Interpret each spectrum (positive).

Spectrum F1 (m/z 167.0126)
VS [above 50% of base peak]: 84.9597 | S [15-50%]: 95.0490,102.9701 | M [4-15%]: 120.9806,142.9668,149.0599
Reads as inorganic or metal-containing ion. Retention 5.5 min.

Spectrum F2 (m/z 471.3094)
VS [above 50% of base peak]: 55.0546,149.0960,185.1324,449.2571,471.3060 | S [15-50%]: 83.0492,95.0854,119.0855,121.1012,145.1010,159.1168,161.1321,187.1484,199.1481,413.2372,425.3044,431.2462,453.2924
Losses from the precursor: CH2O2 to 425.3044. Small ions: 161.1321 C12H17+, 159.1168 C12H15+, 149.0960 C10H13O+, 145.1010 C11H13+, 121.1012 C9H13+, 119.0855 C9H11+, 95.0854 C7H11+, 83.0492 C5H7O+, 55.0546 C4H7+. No confident formula. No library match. Retention 5.7 min.

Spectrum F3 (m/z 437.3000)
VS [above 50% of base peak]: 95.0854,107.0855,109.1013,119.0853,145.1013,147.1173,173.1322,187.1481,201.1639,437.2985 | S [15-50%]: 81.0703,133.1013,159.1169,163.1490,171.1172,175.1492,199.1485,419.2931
Small ions: 173.1322 C13H17+, 171.1172 C13H15+, 159.1169 C12H15+, 147.1173 C11H15+, 145.1013 C11H13+, 133.1013 C10H13+, 119.0853 C9H11+, 109.1013 C8H13+, 107.0855 C8H11+, 95.0854 C7H11+, 81.0703 C6H9+. No confident formula. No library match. Retention 5.5 min.

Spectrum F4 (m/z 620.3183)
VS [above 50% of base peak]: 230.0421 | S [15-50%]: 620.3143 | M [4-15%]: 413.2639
Ion formula probably C29H51NO11P+. This ion alone may not settle the call. Retention 5.6 min.
Peak formulas, by exact mass: 620.3143 C29H51NO11P+ precursor; 230.0421 C5H13NO7P+

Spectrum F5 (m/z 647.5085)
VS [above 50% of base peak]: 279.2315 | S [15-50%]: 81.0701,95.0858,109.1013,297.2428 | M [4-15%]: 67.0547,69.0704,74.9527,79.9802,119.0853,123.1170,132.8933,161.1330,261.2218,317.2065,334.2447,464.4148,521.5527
Small ions: 161.1330 C12H17+, 123.1170 C9H15+, 119.0853 C9H11+, 109.1013 C8H13+, 95.0858 C7H11+, 81.0701 C6H9+, 69.0704 C5H9+, 67.0547 C5H7+. Formula candidates: C35H72N2O6P+, score 0.14. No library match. Retention 5.9 min.

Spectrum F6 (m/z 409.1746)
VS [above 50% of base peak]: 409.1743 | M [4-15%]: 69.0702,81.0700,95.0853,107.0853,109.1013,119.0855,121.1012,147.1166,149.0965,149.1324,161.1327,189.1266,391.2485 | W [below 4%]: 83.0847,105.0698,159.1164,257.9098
Ion formula probably C21H26N2NaO5+. This ion alone may not settle the call. Retention 5.5 min.
Peak formulas, by exact mass: 409.1743 C21H26N2NaO5+ precursor; 189.1266 C13H17O+; 161.1327 C12H17+; 159.1164 C12H15+; 149.1324 C11H17+; 149.0965 C10H13O+; 147.1166 C11H15+; 121.1012 C9H13+; 119.0855 C9H11+; 109.1013 C8H13+; 107.0853 C8H11+; 105.0698 C8H9+; 95.0853 C7H11+; 83.0847 C6H11+; 81.0700 C6H9+; 69.0702 C5H9+

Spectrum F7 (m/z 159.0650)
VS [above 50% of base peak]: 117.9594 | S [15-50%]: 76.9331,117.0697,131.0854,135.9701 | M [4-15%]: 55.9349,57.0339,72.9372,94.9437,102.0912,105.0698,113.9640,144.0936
Reads as inorganic or metal-containing ion. This scan alone may not settle the call. Retention 5.6 min.

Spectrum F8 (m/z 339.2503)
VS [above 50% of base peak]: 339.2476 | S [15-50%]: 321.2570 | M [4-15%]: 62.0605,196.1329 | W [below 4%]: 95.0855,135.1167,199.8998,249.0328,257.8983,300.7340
Small ions: 135.1167 C10H15+, 95.0855 C7H11+, 62.0605 C2H8NO+. No confident formula. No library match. Retention 5.9 min.

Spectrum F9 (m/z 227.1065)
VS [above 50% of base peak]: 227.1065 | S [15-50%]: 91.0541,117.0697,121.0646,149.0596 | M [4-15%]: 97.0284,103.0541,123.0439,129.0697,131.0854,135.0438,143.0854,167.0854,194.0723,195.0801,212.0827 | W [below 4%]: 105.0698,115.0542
Tentatively Pinosylvin methyl ether, COc1cc(O)cc(C=Cc2ccccc2)c1 (C15H14O2, [M+H]+). Class: Stilbenes. Retention 5.5 min.
Ranked candidates for C15H14O2 [M+H]+: 0.65 Pinosylvin methyl ether, COc1cc(O)cc(C=Cc2ccccc2)c1; 0.04 C=C1C(OC)=CC(=O)C1C=Cc1ccccc1; 0.03 5-methoxy-2-[(E)-2-phenylethenyl]phenol, COc1ccc(C=Cc2ccccc2)c(O)c1; 0.28 not listed
Peak formulas, by exact mass: 227.1065 C15H15O2+ precursor; 212.0827 C14H12O2+•; 195.0801 C14H11O+; 194.0723 C14H10O+•; 167.0854 C13H11+; 149.0596 C9H9O2+; 143.0854 C11H11+; 135.0438 C8H7O2+; 131.0854 C10H11+; 129.0697 C10H9+; 123.0439 C7H7O2+; 121.0646 C8H9O+; 117.0697 C9H9+; 115.0542 C9H7+; 105.0698 C8H9+; 103.0541 C8H7+; 97.0284 C5H5O2+; 91.0541 C7H7+

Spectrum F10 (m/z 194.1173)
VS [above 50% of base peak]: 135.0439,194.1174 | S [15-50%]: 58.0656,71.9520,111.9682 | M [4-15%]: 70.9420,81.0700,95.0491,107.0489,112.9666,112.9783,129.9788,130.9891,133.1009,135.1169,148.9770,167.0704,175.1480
C11H16NO2+; most likely C11H16NO2 as [M]+. No structure assigned. Retention 5.6 min.
Ranked candidates for C11H16NO2 [M]+: 0.48 (4-carboxyphenyl)methyl-trimethylazanium, C[N+](C)(C)Cc1ccc(C(=O)O)cc1; 0.03 (3-carboxyphenyl)methyl-trimethylazanium, C[N+](C)(C)Cc1cccc(C(=O)O)c1; 0.49 not listed
Peak formulas, by exact mass: 194.1174 C11H16NO2+ precursor; 135.1169 C10H15+; 135.0439 C8H7O2+; 133.1009 C10H13+; 107.0489 C7H7O+; 95.0491 C6H7O+; 81.0700 C6H9+; 58.0656 C3H8N+

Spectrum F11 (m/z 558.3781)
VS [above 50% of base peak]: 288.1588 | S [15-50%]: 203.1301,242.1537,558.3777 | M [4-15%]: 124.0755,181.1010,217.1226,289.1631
Formula candidates: C33H52NO6+, score 0.86. If C33H52NO6+: assigned ions: 288.1588 C17H22NO3+, 242.1537 C16H20NO+, 217.1226 C14H17O2+, 181.1010 C14H13+. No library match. Retention 5.7 min.

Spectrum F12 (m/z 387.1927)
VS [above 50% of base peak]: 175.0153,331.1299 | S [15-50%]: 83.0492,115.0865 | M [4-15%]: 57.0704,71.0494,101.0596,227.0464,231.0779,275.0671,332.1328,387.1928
Ion formula probably C21H27N2O5+. Retention 5.5 min.
Peak formulas, by exact mass: 387.1928 C21H27N2O5+ precursor; 331.1299 C17H19N2O5+; 275.0671 C13H11N2O5+; 115.0865 C5H11N2O+; 101.0596 C5H9O2+; 83.0492 C5H7O+; 71.0494 C4H7O+; 57.0704 C4H9+

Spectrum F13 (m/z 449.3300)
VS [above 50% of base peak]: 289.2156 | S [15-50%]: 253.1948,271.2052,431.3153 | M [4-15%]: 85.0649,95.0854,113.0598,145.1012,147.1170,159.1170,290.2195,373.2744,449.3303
Small ions: 147.1170 C11H15+, 113.0598 C6H9O2+, 85.0649 C5H9O+. No confident formula. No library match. Retention 5.7 min.

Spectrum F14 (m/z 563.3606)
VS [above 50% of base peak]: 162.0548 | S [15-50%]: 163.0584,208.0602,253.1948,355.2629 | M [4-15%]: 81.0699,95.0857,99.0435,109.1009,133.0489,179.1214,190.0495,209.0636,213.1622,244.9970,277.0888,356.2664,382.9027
Small ions: 109.1009 C8H13+, 95.0857 C7H11+, 81.0699 C6H9+. No confident formula. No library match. Retention 5.6 min.

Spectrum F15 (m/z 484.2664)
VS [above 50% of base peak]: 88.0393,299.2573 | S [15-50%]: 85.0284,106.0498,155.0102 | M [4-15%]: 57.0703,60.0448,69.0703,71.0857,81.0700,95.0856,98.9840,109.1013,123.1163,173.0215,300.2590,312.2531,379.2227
A weak lead: LPS 15:0, C21H42NO9P, [M+H]+. Retention 5.7 min.
Peak formulas, by exact mass: 379.2227 C18H36O6P+; 312.2531 C18H34NO3+; 299.2573 C18H35O3+; 173.0215 C3H10O6P+; 155.0102 C3H8O5P+; 123.1163 C9H15+; 109.1013 C8H13+; 106.0498 C3H8NO3+; 98.9840 H4O4P+; 95.0856 C7H11+; 88.0393 C3H6NO2+; 85.0284 C4H5O2+; 81.0700 C6H9+; 71.0857 C5H11+; 69.0703 C5H9+; 60.0448 C2H6NO+; 57.0703 C4H9+

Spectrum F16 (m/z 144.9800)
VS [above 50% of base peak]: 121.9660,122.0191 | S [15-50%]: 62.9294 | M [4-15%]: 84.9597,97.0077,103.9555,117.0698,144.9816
Reads as inorganic or metal-containing ion. Retention 5.6 min.

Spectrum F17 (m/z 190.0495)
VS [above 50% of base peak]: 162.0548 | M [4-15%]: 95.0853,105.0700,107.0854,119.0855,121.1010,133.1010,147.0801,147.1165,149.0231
Tentatively Kynurenic acid, O=C(O)c1cc(=O)c2ccccc2[nH]1 (C10H7NO3, [M+H]+). Retention 5.6 min.
Ranked candidates for C10H7NO3 [M+H]+: 0.55 Kynurenic acid, O=C(O)c1cc(=O)c2ccccc2[nH]1; 0.45 not listed
Peak formulas, by exact mass: 162.0548 C9H8NO2+; 149.0231 C8H5O3+

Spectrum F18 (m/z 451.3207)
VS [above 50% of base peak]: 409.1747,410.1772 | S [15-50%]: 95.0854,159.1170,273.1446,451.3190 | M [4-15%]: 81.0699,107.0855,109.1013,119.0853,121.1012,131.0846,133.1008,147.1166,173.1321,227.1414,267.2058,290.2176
Composition C30H43O3+; not identified further. This scan alone may not settle the call. Retention 5.5 min.

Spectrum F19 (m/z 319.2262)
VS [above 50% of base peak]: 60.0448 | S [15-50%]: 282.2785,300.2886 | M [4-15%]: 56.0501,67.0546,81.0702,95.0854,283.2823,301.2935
Ion formula probably C20H31O3+. This ion alone may not settle the call. Some main peaks are unassigned, so the spectrum may be mixed. Retention 5.7 min.

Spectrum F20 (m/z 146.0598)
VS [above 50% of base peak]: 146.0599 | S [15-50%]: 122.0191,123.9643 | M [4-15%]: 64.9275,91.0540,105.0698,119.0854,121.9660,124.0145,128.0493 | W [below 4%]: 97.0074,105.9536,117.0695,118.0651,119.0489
Composition C9H8NO+; not identified further. Retention 5.6 min.

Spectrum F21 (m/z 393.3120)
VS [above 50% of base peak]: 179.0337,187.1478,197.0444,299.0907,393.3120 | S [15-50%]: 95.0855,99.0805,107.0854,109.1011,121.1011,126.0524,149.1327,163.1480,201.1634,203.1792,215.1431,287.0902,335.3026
Small ions: 163.1480 C12H19+, 149.1327 C11H17+, 121.1011 C9H13+, 109.1011 C8H13+, 107.0854 C8H11+, 99.0805 C6H11O+, 95.0855 C7H11+. No confident formula. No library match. Retention 5.6 min.

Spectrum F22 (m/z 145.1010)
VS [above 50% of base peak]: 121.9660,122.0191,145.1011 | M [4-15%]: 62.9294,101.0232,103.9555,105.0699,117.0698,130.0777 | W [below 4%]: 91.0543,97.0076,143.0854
Ion formula probably C11H13+. May be an in-source fragment. Retention 5.4 min.

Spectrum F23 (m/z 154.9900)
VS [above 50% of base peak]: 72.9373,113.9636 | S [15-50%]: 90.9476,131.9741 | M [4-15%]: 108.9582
Reads as inorganic or metal-containing ion. Retention 5.8 min.

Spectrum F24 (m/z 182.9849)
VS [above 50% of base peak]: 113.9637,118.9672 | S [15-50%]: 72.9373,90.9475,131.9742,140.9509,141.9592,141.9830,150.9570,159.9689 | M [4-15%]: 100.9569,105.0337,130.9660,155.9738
Reads as inorganic or metal-containing ion. Retention 5.6 min.

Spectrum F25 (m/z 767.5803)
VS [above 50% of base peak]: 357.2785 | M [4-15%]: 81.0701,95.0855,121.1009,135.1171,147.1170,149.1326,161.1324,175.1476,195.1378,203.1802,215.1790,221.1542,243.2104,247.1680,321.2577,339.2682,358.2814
Tentatively CC(CCC(=O)OC1CCC2(C)C(CCC3C2CC(O)C2(C)C(C(C)CCC(=O)O)CCC32)C1)C1CCC2C3CCC4CC(O)CCC4(C)C3CC(O)C12C or a related isomer (C48H78O7, [M+H]+). Class: Steroids and steroid derivatives. Retention 5.8 min.
Peak formulas, by exact mass: 357.2785 C24H37O2+; 339.2682 C24H35O+; 321.2577 C24H33+; 247.1680 C16H23O2+; 243.2104 C18H27+; 221.1542 C14H21O2+; 215.1790 C16H23+; 203.1802 C15H23+; 195.1378 C12H19O2+; 175.1476 C13H19+; 161.1324 C12H17+; 149.1326 C11H17+; 147.1170 C11H15+; 135.1171 C10H15+; 121.1009 C9H13+; 95.0855 C7H11+; 81.0701 C6H9+

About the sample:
Sample origin: Mus musculus
Instrument: Q Exactive
Run details: treatment: MV; method: C18 reverse phase, positive mode, Q Exactive; extract: methanol-water (1:1); sleep: sleep deprivation; time: surgery; strain: C57BL/6N; latitude and longitude as deposited: 42.06 N, 87.67 W; material: stool
Title: ONR Primary - Stool
